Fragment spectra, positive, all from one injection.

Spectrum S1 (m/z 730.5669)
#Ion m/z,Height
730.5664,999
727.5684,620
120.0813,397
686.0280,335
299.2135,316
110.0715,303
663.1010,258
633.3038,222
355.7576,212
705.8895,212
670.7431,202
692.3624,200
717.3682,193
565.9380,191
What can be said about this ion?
No confident formula. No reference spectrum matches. The spectrum may be mixed. tR 6.1 min. Collision energy 15.

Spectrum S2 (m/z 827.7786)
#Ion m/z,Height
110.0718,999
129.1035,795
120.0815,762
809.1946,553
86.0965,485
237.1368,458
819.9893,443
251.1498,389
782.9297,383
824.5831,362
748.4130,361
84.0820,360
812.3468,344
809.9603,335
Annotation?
No confident formula. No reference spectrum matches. The spectrum may be mixed. tR 6.4 min. Collision energy 15.

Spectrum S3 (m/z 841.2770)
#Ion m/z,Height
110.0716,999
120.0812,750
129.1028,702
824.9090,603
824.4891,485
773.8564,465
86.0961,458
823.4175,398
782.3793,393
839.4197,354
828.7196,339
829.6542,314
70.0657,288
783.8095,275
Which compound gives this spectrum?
No confident formula. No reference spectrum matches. The spectrum may be mixed. tR 6.5 min. Collision energy 15.

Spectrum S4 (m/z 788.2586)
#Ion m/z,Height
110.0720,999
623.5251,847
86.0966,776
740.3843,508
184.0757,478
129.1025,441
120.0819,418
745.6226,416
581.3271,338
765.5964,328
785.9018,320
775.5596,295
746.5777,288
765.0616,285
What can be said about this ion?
No confident formula. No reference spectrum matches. The spectrum may be mixed. tR 6.5 min. Collision energy 15.

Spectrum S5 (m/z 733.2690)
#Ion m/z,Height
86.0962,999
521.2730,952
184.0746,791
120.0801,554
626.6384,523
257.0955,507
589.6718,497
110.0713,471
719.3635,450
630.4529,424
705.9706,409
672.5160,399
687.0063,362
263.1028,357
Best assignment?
No confident formula. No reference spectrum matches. The spectrum may be mixed. tR 6.6 min. Collision energy 15.

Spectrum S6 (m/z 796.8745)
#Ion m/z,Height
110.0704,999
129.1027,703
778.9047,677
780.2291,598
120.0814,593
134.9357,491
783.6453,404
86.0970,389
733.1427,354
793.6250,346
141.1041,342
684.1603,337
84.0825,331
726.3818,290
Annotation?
No confident formula. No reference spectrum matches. The spectrum may be mixed. tR 6.6 min. Collision energy 15.

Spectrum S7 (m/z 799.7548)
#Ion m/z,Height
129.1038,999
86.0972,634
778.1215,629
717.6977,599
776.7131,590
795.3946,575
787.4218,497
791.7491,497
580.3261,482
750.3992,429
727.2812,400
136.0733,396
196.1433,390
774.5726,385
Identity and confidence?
No confident formula. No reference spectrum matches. The spectrum may be mixed. tR 6.6 min. Collision energy 15.

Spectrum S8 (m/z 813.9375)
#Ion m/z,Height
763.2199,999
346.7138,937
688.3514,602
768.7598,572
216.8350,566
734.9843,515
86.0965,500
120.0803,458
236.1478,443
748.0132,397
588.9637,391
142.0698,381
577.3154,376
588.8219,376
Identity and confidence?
No confident formula. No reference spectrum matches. The spectrum may be mixed. tR 6.6 min. Collision energy 15.

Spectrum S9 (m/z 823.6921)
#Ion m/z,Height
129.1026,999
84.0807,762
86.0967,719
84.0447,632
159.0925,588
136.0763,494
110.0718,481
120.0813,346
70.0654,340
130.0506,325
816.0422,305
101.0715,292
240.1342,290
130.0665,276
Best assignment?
No confident formula. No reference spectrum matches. The spectrum may be mixed. tR 6.7 min. Collision energy 15.

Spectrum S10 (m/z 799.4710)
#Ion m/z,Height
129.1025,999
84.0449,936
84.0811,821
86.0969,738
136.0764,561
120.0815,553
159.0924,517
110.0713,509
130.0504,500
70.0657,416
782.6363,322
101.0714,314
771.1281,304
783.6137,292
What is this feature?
No confident formula. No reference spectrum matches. The spectrum may be mixed. tR 6.7 min. Collision energy 15.

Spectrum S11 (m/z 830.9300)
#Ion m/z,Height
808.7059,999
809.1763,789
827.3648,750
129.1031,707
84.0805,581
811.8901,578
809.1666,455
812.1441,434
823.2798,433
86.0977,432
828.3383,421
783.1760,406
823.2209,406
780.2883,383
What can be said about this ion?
No confident formula. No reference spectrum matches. The spectrum may be mixed. tR 6.7 min. Collision energy 15.

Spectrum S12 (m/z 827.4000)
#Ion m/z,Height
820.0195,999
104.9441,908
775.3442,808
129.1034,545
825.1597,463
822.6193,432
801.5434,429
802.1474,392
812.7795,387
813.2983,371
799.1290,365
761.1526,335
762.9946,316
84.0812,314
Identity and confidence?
No confident formula. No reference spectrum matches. The spectrum may be mixed. tR 6.8 min. Collision energy 15.

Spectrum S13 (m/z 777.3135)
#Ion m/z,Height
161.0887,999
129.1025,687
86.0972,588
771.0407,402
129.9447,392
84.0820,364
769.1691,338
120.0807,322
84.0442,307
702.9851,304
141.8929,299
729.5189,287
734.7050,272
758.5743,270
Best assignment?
No confident formula. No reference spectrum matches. The spectrum may be mixed. tR 6.8 min. Collision energy 15.

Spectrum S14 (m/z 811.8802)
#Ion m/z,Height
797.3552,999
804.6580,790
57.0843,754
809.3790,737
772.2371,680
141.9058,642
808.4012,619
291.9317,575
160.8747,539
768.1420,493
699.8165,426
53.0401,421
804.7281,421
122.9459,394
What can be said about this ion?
No confident formula. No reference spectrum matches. The spectrum may be mixed. tR 6.9 min. Collision energy 15.

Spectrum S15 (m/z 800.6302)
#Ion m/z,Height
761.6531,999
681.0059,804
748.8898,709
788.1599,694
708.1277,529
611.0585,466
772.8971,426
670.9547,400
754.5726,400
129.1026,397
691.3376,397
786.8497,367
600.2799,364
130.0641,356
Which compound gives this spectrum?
No confident formula. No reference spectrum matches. The spectrum may be mixed. tR 6.9 min. Collision energy 15.

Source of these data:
Acquired on: Waters SYNAPT G2-S
